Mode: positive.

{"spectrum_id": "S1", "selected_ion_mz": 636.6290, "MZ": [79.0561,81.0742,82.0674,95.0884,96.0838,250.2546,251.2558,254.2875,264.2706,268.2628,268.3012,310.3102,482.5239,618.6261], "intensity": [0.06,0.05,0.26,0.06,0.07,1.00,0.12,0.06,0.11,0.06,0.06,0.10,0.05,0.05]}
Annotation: C41H82NO3+; most likely C41H81NO3 as [M+H]+. No structure assigned. Retention 491 s.
Fragment ions: 310.3102 C20H40NO+; 268.3012 C18H38N+; 268.2628 C17H34NO+; 264.2706 C18H34N+; 250.2546 C17H32N+

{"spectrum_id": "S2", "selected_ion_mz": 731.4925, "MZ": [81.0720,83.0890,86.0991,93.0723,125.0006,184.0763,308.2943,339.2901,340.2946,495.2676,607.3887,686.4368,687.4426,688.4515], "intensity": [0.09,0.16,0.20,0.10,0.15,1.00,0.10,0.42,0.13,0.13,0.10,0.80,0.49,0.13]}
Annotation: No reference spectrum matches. Formula: undetermined. Precursor loses C2H7N to 686.4368. Retention 475 s.

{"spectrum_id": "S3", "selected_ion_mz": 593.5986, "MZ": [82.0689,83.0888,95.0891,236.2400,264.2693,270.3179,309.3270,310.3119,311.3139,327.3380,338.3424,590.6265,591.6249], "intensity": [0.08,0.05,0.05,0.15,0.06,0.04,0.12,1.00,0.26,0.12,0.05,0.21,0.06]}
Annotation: C38H77N2O2+; most likely C38H76N2O2 as [M+H]+. No structure assigned. Retention 484 s.
Fragment ions: 338.3424 C22H44NO+; 327.3380 C20H43N2O+; 310.3119 C20H40NO+; 309.3270 C20H41N2+; 270.3179 C18H40N+; 264.2693 C18H34N+; 236.2400 C16H30N+
Possible structures for C38H76N2O2 [M+H]+ (probability): CCCCCCCCCCCCCCCCCC(=O)NCCNC(=O)CCCCCCCCCCCCCCCCC (0.43); N-(2-aminoethyl)-N-octadecanoyloctadecanamide, CCCCCCCCCCCCCCCCCC(=O)N(CCN)C(=O)CCCCCCCCCCCCCCCCC (0.12); not listed (0.45)

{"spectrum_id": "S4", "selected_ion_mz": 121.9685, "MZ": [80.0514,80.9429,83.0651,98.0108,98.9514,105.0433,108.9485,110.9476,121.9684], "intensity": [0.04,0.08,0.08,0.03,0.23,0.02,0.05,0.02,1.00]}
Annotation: Likely inorganic or metal-containing ion. Retention 522 s.

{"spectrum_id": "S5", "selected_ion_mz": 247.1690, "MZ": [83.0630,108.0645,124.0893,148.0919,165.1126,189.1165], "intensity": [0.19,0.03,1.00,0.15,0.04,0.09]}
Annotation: The ion at 124.0893 would be the monomer if this is a proton-bound dimer. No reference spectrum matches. Ranked ion formulas (unconfirmed): C16H23O2+ 0.52. Retention 546 s.

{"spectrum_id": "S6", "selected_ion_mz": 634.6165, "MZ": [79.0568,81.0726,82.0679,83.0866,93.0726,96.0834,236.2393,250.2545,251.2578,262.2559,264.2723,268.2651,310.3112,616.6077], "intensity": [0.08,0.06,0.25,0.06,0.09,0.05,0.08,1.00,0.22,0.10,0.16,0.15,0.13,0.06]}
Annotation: C41H80NO3+; most likely C41H79NO3 as [M+H]+. No structure assigned. Likely class: Sphingolipids. Retention 477 s.
Fragment ions: 616.6077 C41H78NO2+ loss of H2O; 310.3112 C20H40NO+; 268.2651 C17H34NO+; 262.2559 C18H32N+; 250.2545 C17H32N+; 236.2393 C16H30N+; 83.0866 C6H11+

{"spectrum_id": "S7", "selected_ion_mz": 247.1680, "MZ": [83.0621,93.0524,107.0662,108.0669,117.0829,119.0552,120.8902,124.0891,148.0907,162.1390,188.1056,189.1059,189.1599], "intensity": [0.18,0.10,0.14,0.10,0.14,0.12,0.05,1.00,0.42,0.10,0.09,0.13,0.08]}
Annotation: Ion formula probably C12H19N6+. A better scan would help confirm this. Much of the strong signal is not assigned to this ion. Retention 478 s.

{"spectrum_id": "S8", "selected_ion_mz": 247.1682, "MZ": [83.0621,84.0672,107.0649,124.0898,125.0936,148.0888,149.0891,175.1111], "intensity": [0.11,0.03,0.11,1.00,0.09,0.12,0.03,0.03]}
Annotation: The ion at 124.0898 would be the monomer if this is a proton-bound dimer. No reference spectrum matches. Ranked ion formulas (unconfirmed): C16H23O2+ 0.32. Low-mass fragments fit 83.0621 C4H7N2+. Retention 547 s.

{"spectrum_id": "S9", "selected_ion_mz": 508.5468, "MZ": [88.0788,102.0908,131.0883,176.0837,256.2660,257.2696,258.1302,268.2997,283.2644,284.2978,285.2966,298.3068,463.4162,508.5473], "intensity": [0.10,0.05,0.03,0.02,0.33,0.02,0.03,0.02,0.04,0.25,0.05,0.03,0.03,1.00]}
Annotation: C34H70NO+; most likely C34H69NO as [M+H]+. No structure assigned. Likely class: Fatty Acyls. Retention 500 s.
Fragment ions: 508.5473 precursor; 284.2978 C18H38NO+; 268.2997 C18H38N+; 256.2660 C16H34NO+; 102.0908 C5H12NO+
Possible structures for C34H69NO [M+H]+ (probability): N-octadecylhexadecanamide, CCCCCCCCCCCCCCCCCCNC(=O)CCCCCCCCCCCCCCC (0.38); N-hexadecyloctadecanamide, CCCCCCCCCCCCCCCCCC(=O)NCCCCCCCCCCCCCCCC (0.18); not listed (0.44)

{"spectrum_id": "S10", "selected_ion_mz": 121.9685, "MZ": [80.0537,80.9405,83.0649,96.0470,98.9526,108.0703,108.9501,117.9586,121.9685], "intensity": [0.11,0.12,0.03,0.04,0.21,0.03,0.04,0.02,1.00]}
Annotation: Likely inorganic or metal-containing ion. Retention 489 s.

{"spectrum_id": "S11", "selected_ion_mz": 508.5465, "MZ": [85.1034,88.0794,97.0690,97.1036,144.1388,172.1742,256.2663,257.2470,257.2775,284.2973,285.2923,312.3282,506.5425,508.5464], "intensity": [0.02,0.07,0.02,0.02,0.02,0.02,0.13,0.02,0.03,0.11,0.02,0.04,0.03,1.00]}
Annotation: Ion formula probably C34H70NO+. Retention 501 s.

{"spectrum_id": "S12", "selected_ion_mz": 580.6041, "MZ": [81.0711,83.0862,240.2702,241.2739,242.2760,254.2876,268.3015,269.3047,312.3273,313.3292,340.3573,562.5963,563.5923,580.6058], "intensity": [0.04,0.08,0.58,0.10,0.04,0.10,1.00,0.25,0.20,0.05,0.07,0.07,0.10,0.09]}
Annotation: C38H78NO2+; most likely C38H77NO2 as [M+H]+. No structure assigned. Retention 504 s.
Fragment ions: 580.6058 precursor; 562.5963 C38H76NO+ loss of H2O; 340.3573 C22H46NO+; 312.3273 C20H42NO+; 268.3015 C18H38N+; 240.2702 C16H34N+; 83.0862 C6H11+; 81.0711 C6H9+
Possible structures for C38H77NO2 [M+H]+ (probability): N-[(2S,3R)-3-hydroxyoctadecan-2-yl]icosanamide, CCCCCCCCCCCCCCCCCCCC(=O)NC(C)C(O)CCCCCCCCCCCCCCC (0.07); CCCCCCCCCCCCCCCCCCCCCC(=O)NC(C)C(O)CCCCCCCCCCCCC (in silico) (0.05); CCCCCCCCCCCCCCCCCCCCCC(=O)NC(O)CCCCCCCCCCCCCCC (in silico) (0.04); not listed (0.84)

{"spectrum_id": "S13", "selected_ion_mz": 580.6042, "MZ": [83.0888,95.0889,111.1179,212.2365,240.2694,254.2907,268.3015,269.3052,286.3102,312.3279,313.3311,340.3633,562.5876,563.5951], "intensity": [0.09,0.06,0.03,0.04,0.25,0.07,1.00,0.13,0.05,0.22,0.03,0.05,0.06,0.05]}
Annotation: C38H78NO2+; most likely C38H77NO2 as [M+H]+. No structure assigned. Retention 502 s.
Fragment ions: 562.5876 C38H76NO+ loss of H2O; 312.3279 C20H42NO+; 286.3102 C18H40NO+; 268.3015 C18H38N+; 240.2694 C16H34N+
Possible structures for C38H77NO2 [M+H]+ (probability): N-(1-hydroxyoctadecan-2-yl)icosanamide, CCCCCCCCCCCCCCCCCCCC(=O)NC(CO)CCCCCCCCCCCCCCCC (0.08); N-[(2S,3R)-3-hydroxyoctadecan-2-yl]icosanamide, CCCCCCCCCCCCCCCCCCCC(=O)NC(C)C(O)CCCCCCCCCCCCCCC (0.03); not listed (0.89)

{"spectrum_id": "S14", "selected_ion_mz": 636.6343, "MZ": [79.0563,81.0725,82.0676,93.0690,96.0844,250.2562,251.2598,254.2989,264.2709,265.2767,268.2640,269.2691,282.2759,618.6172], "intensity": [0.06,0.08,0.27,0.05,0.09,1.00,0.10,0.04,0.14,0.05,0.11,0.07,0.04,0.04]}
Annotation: Ion formula C41H82NO3+; adduct and structure open. Much of the strong signal is not assigned to this ion. Retention 490 s.

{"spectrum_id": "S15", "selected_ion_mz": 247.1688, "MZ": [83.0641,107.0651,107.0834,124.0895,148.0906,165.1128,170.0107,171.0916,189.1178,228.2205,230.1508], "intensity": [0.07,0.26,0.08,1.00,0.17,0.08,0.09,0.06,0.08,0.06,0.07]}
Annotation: Ion formula probably C12H19N6+. A better scan would help confirm this. Much of the strong signal is not assigned to this ion. Retention 479 s.

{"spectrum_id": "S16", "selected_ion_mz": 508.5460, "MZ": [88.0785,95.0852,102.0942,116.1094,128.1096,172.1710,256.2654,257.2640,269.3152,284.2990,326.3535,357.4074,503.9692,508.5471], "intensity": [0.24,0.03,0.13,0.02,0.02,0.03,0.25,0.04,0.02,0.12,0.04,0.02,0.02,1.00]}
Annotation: C34H70NO+; most likely C34H69NO as [M+H]+. No structure assigned. Retention 503 s.

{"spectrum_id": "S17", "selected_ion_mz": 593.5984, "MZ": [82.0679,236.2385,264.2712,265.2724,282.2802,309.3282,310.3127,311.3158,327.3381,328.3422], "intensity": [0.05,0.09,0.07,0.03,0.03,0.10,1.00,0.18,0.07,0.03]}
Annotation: [M+H]+ of C38H76N2O2; a weak lead is CCCCCCCCCCCCCCCCCC(=O)NCCNC(=O)CCCCCCCCCCCCCCCCC or something close to it. Likely class: Fatty Acyls. Retention 475 s.
Fragment ions: 327.3381 C20H43N2O+; 310.3127 C20H40NO+; 309.3282 C20H41N2+; 264.2712 C18H34N+; 236.2385 C16H30N+
Possible structures for C38H76N2O2 [M+H]+ (probability): CCCCCCCCCCCCCCCCCC(=O)NCCNC(=O)CCCCCCCCCCCCCCCCC (0.65); not listed (0.35)

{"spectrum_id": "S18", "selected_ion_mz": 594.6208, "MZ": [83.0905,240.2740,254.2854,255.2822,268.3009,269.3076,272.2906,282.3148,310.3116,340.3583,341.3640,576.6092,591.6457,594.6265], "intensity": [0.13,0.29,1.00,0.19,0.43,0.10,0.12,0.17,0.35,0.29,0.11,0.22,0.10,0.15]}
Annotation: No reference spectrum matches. Ranked ion formulas (unconfirmed): C39H80NO2+ 0.86. Top candidate: [M+H]+ of C39H79NO2. Under C39H80NO2+: fragment formulas: 576.6092 C39H78NO+, 340.3583 C22H46NO+, 310.3116 C20H40NO+, 282.3148 C19H40N+, 268.3009 C18H38N+, 254.2854 C17H36N+. Precursor loses H2O to 576.6092. Retention 525 s.

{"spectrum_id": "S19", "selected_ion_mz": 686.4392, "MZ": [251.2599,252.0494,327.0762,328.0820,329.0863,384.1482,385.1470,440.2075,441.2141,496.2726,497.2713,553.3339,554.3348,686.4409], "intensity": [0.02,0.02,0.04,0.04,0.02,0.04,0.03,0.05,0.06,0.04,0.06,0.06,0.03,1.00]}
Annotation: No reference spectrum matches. Formula: undetermined. Retention 474 s.

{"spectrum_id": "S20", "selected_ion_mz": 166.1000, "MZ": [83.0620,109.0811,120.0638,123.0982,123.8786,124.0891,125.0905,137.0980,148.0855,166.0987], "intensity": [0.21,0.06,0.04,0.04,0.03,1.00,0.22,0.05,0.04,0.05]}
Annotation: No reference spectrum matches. Formula: undetermined. Precursor loses C2H2O to 124.0891. Low-mass fragments fit 83.0620 C4H7N2+. Retention 547 s.

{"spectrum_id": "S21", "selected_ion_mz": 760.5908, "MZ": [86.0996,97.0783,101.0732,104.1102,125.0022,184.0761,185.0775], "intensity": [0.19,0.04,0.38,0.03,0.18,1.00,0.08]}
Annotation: C42H83NO8P+; most likely C42H82NO8P as [M+H]+. No structure assigned. A better scan would help confirm this. Retention 481 s.
Fragment ions: 184.0761 C12H10NO+

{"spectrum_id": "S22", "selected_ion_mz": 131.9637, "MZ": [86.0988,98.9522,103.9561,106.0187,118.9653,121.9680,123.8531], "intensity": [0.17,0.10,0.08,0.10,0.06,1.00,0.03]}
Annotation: Likely inorganic or metal-containing ion. A better scan would help confirm this. Retention 540 s.

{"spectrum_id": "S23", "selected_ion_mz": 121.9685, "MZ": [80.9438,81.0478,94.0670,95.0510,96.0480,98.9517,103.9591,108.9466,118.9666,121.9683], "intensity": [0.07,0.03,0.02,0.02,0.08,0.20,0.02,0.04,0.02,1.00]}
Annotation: Likely inorganic or metal-containing ion. Retention 487 s.

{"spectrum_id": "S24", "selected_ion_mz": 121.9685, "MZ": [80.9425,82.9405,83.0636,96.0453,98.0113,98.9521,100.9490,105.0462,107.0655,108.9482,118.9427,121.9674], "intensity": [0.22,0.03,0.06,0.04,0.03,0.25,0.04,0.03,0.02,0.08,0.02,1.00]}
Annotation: Likely inorganic or metal-containing ion. Retention 488 s.

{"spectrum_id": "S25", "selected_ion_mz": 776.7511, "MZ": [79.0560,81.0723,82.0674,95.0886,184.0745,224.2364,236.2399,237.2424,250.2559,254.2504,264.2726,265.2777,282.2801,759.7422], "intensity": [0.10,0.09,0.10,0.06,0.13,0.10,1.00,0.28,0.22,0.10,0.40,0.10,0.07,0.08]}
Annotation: Ion formula probably C50H98NO4+. Retention 524 s.
Fragment ions: 282.2801 C18H36NO+; 254.2504 C16H32NO+; 250.2559 C17H32N+; 236.2399 C16H30N+; 224.2364 C15H30N+; 79.0560 C6H7+

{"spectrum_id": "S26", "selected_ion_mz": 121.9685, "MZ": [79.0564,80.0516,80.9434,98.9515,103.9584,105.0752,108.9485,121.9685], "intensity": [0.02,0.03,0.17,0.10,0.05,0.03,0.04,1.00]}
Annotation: Likely inorganic or metal-containing ion. Retention 523 s.

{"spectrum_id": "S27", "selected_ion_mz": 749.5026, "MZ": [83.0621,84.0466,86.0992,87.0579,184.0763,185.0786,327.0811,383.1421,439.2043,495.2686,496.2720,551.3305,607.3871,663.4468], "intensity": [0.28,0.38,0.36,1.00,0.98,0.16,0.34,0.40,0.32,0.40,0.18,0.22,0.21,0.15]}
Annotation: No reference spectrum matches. Formula: undetermined. Low-mass fragments fit 83.0621 C4H7N2+. Retention 476 s.

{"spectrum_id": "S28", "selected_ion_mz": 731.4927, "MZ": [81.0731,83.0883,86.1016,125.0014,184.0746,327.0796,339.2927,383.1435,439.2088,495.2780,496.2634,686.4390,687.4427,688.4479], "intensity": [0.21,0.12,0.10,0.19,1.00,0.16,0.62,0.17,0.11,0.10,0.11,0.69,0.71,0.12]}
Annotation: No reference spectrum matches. Formula: undetermined. Precursor loses C2H7N to 686.4390. Retention 477 s.

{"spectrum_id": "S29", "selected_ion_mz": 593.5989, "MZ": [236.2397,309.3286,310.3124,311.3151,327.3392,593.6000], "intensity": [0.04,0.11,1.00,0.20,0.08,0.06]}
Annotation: [M+H]+ of C38H76N2O2; a weak lead is CCCCCCCCCCCCCCCCCC(=O)NCCNC(=O)CCCCCCCCCCCCCCCCC or something close to it. Likely class: Fatty Acyls. Retention 477 s.
Fragment ions: 593.6000 precursor; 327.3392 C20H43N2O+; 310.3124 C20H40NO+; 309.3286 C20H41N2+
Possible structures for C38H76N2O2 [M+H]+ (probability): CCCCCCCCCCCCCCCCCC(=O)NCCNC(=O)CCCCCCCCCCCCCCCCC (0.67); not listed (0.33)

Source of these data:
Sample origin: Mus musculus
MS platform: maXis
Material: ear tissue
Title: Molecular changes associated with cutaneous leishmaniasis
